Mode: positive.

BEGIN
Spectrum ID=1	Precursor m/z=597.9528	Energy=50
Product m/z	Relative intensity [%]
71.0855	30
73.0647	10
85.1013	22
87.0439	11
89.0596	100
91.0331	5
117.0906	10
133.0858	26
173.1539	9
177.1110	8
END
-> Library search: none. No formula scored well. By mass alone: 173.1539 C10H21O2+, 133.0858 C6H13O3+, 117.0906 C6H13O2+, 89.0596 C4H9O2+, 87.0439 C4H7O2+, 85.1013 C6H13+, 73.0647 C4H9O+, 71.0855 C5H11+. Possible markers: 133.0858 (polyethylene glycol unit), 89.0596 (polyethylene glycol unit). Eluted at 43 s.

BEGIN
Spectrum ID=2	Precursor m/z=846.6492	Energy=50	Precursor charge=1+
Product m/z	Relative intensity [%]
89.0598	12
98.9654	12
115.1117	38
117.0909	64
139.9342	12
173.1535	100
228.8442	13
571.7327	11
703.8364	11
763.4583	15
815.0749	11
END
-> Tentative composition C43H92NO14+. Eluted at 43 s.
Chance of each structure for C43H88O14 [M+NH4]+: CCCCOCC(C)OCC(C)OCC(C)OCC(C)OCC(C)OCC(C)OCC(C)OCC(C)OCC(C)OCC(C)OCC(C)OCC(C)OCC(C)O (in silico): 0.13 | CCCCOC(C)COC(C)COC(C)COC(C)COC(C)COC(C)COC(C)COC(C)COC(C)COC(C)COC(C)COC(C)COC(C)CO: 0.07 | CCCCOCCCOCCCOCCCOCCCOCCCOCCCOCCCOCCCOCCCOCCCOCCCOCCCOCCCO: 0.04 | other: 0.76
Peak formulas, by exact mass: 89.0598 = C4H9O2+ | 115.1117 = C7H15O+ | 117.0909 = C6H13O2+ | 173.1535 = C10H21O2+

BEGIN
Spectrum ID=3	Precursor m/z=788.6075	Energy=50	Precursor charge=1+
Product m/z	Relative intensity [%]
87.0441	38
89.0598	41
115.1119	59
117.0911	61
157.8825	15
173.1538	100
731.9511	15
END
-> Tentative composition C40H86NO13+. This spectrum alone may not be enough to confirm it. Eluted at 43 s.
Chance of each structure for C40H82O13 [M+NH4]+: CCCCCCCCCCCCCCCCOCCOCCOCCOCCOCCOCCOCCOCCOCCOCCOCCOCCO: 0.28 | CCCCCCCCC(CCCCCC)COCCOCCOCCOCCOCCOCCOCCOCCOCCOCCOCCOCCO: 0.04 | CCCCCCCCCCCCC(CC)COCCOCCOCCOCCOCCOCCOCCOCCOCCOCCOCCOCCO: 0.03 | other: 0.65
Peak formulas, by exact mass: 87.0441 = C4H7O2+ | 89.0598 = C4H9O2+ | 115.1119 = C7H15O+ | 117.0911 = C6H13O2+ | 173.1538 = C10H21O2+

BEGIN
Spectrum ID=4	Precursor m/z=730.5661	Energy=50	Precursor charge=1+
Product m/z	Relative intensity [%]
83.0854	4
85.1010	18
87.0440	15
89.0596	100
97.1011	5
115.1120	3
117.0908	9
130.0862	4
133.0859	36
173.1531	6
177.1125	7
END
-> Tentatively CCCCCCCCCCCCCCCOCCOCCOCCOCCOCCOCCOCCOCCOCCOCCOCCO or a related isomer (C37H76O12, [M+NH4]+). Class: Organooxygen compounds. Eluted at 43 s.
Chance of each structure for C37H76O12 [M+NH4]+: CCCCCCCCCCCCCCCOCCOCCOCCOCCOCCOCCOCCOCCOCCOCCOCCO: 0.41 | other: 0.59
Peak formulas, by exact mass: 85.1010 = C6H13+ | 87.0440 = C4H7O2+ | 89.0596 = C4H9O2+ | 97.1011 = C7H13+ | 117.0908 = C6H13O2+ | 133.0859 = C6H13O3+ | 173.1531 = C10H21O2+ | 177.1125 = C8H17O4+

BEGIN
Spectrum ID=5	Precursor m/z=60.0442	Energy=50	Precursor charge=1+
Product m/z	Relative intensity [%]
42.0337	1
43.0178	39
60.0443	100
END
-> Ion formula C2H6NO+; adduct and structure open. Class: Carboximidic acids and derivatives. Eluted at 44 s.
Peak formulas, by exact mass: 43.0178 = C2H3O+ | 60.0443 = C2H6NO+ (precursor)

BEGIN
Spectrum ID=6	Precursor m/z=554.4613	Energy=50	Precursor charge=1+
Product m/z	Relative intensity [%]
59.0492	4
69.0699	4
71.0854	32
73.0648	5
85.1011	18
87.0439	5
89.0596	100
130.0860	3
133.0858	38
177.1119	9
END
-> Tentatively CCCCCCCCCCCCCCCOCCOCCOCCOCCOCCOCCOCCO or a related isomer (C29H60O8, [M+NH4]+). Eluted at 44 s.
Chance of each structure for C29H60O8 [M+NH4]+: CCCCCCCCCCCCCCCOCCOCCOCCOCCOCCOCCOCCO: 0.63 | other: 0.37
Peak formulas, by exact mass: 59.0492 = C3H7O+ | 71.0854 = C5H11+ | 73.0648 = C4H9O+ | 85.1011 = C6H13+ | 87.0439 = C4H7O2+

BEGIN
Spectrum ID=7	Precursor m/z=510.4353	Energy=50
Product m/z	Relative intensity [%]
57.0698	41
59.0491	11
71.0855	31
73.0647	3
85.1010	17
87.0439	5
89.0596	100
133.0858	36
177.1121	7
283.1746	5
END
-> Tentatively CCCCCCCCCCCCCCCOCCOCCOCCOCCOCCOCCO or a related isomer (C27H56O7, [M+NH4]+). Class: Organooxygen compounds. Eluted at 44 s.
Chance of each structure for C27H56O7 [M+NH4]+: CCCCCCCCCCCCCCCOCCOCCOCCOCCOCCOCCO: 0.64 | other: 0.36
Peak formulas, by exact mass: 57.0698 = C4H9+ | 59.0491 = C3H7O+ | 71.0855 = C5H11+ | 85.1010 = C6H13+ | 87.0439 = C4H7O2+ | 283.1746 = C12H27O7+

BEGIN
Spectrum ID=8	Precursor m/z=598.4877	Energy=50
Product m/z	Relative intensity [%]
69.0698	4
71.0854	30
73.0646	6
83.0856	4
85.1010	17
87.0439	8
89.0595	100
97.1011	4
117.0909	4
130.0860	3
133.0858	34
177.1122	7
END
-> Tentatively CCCCCCCCCCCCCCCOCCOCCOCCOCCOCCOCCOCCOCCO or a related isomer (C31H64O9, [M+NH4]+). Eluted at 44 s.
Chance of each structure for C31H64O9 [M+NH4]+: CCCCCCCCCCCCCCCOCCOCCOCCOCCOCCOCCOCCOCCO: 0.63 | other: 0.37
Peak formulas, by exact mass: 69.0698 = C5H9+ | 71.0854 = C5H11+ | 73.0646 = C4H9O+ | 85.1010 = C6H13+ | 87.0439 = C4H7O2+

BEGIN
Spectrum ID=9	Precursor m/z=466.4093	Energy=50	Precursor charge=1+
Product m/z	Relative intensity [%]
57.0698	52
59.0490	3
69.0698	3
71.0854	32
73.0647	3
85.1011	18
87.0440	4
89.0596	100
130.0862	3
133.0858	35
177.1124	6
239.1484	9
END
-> Tentatively CCCCCCCCCCCCCCCOCCOCCOCCOCCOCCO or a related isomer (C25H52O6, [M+NH4]+). Eluted at 44 s.
Chance of each structure for C25H52O6 [M+NH4]+: CCCCCCCCCCCCCCCOCCOCCOCCOCCOCCO: 0.56 | other: 0.44
Peak formulas, by exact mass: 57.0698 = C4H9+ | 71.0854 = C5H11+ | 85.1011 = C6H13+ | 87.0440 = C4H7O2+ | 239.1484 = C10H23O6+

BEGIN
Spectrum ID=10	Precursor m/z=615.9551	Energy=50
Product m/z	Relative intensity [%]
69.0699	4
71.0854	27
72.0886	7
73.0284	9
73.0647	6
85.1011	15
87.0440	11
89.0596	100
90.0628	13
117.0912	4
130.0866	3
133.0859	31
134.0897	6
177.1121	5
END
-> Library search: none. No formula scored well. By mass alone: 133.0859 C6H13O3+, 89.0596 C4H9O2+, 87.0440 C4H7O2+, 85.1011 C6H13+, 73.0647 C4H9O+, 73.0284 C3H5O2+, 71.0854 C5H11+. Possible markers: 133.0859 (polyethylene glycol unit), 89.0596 (polyethylene glycol unit). The spectrum may be mixed. Eluted at 44 s.

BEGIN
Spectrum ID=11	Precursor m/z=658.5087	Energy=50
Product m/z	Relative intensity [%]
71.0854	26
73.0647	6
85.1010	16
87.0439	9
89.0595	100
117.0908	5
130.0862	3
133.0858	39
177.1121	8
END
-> Tentatively C13-Alcohol-10-ethoxylate, CCCCCCCCCCCCCOCCOCCOCCOCCOCCOCCOCCOCCOCCOCCO or a related isomer (C33H68O11, [M+NH4]+). Eluted at 44 s.
Chance of each structure for C33H68O11 [M+NH4]+: C13-Alcohol-10-ethoxylate, CCCCCCCCCCCCCOCCOCCOCCOCCOCCOCCOCCOCCOCCOCCO: 0.38 | CC(C)CCCCCCCCCCOCCOCCOCCOCCOCCOCCOCCOCCOCCOCCO: 0.04 | other: 0.58
Peak formulas, by exact mass: 71.0854 = C5H11+ | 73.0647 = C4H9O+ | 85.1010 = C6H13+ | 87.0439 = C4H7O2+ | 89.0595 = C4H9O2+ | 117.0908 = C6H13O2+ | 133.0858 = C6H13O3+ | 177.1121 = C8H17O4+

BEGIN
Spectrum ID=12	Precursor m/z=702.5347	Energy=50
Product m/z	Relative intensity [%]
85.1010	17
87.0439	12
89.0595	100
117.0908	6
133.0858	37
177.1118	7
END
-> Likely formula C35H72O12 ([M+NH4]+, ion C35H76NO12+). Class: Organooxygen compounds. Eluted at 44 s.
Chance of each structure for C35H72O12 [M+NH4]+: CCCCCCCCCCCCCOCCOCCOCCOCCOCCOCCOCCOCCOCCOCCOCCO: 0.47 | CC(C)CCCCCCCCCCOCCOCCOCCOCCOCCOCCOCCOCCOCCOCCOCCO: 0.04 | other: 0.49
Peak formulas, by exact mass: 85.1010 = C6H13+ | 87.0439 = C4H7O2+ | 89.0595 = C4H9O2+ | 117.0908 = C6H13O2+ | 133.0858 = C6H13O3+ | 177.1118 = C8H17O4+

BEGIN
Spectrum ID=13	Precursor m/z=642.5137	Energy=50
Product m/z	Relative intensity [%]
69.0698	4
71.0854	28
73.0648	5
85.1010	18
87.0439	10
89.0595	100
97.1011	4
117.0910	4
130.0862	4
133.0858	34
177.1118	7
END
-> Tentatively CCCCCCCCCCCCCCCOCCOCCOCCOCCOCCOCCOCCOCCOCCO or a related isomer (C33H68O10, [M+NH4]+). Eluted at 44 s.
Chance of each structure for C33H68O10 [M+NH4]+: CCCCCCCCCCCCCCCOCCOCCOCCOCCOCCOCCOCCOCCOCCO: 0.58 | other: 0.42
Peak formulas, by exact mass: 71.0854 = C5H11+ | 73.0648 = C4H9O+ | 85.1010 = C6H13+ | 87.0439 = C4H7O2+ | 89.0595 = C4H9O2+ | 117.0910 = C6H13O2+ | 133.0858 = C6H13O3+ | 177.1118 = C8H17O4+

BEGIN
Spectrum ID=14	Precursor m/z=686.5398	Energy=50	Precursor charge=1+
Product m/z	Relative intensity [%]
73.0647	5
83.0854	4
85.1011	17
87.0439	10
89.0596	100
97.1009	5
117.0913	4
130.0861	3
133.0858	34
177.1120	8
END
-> Tentative composition C35H76NO11+. This spectrum alone may not be enough to confirm it. Eluted at 45 s.
Peak formulas, by exact mass: 73.0647 = C4H9O+ | 85.1011 = C6H13+ | 87.0439 = C4H7O2+ | 89.0596 = C4H9O2+ | 97.1009 = C7H13+ | 133.0858 = C6H13O3+ | 177.1120 = C8H17O4+

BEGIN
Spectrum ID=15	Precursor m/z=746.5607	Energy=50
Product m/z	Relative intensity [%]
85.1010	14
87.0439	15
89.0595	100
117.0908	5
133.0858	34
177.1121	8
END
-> Tentatively CCCCCCCCCCCCCOCCOCCOCCOCCOCCOCCOCCOCCOCCOCCOCCOCCO or a related isomer (C37H76O13, [M+NH4]+). Eluted at 45 s.
Chance of each structure for C37H76O13 [M+NH4]+: CCCCCCCCCCCCCOCCOCCOCCOCCOCCOCCOCCOCCOCCOCCOCCOCCO: 0.37 | CC(C)CCCCCCCCCCOCCOCCOCCOCCOCCOCCOCCOCCOCCOCCOCCOCCO: 0.04 | other: 0.59
Peak formulas, by exact mass: 85.1010 = C6H13+ | 87.0439 = C4H7O2+ | 89.0595 = C4H9O2+ | 117.0908 = C6H13O2+ | 133.0858 = C6H13O3+ | 177.1121 = C8H17O4+

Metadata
Species: Homo sapiens (uninfected)
Mass spectrometer: Thermo Orbitrap Exploris 240
Dose: 41 µM
Health: uninfected
Time: 12 h
Material: red blood cells
Sample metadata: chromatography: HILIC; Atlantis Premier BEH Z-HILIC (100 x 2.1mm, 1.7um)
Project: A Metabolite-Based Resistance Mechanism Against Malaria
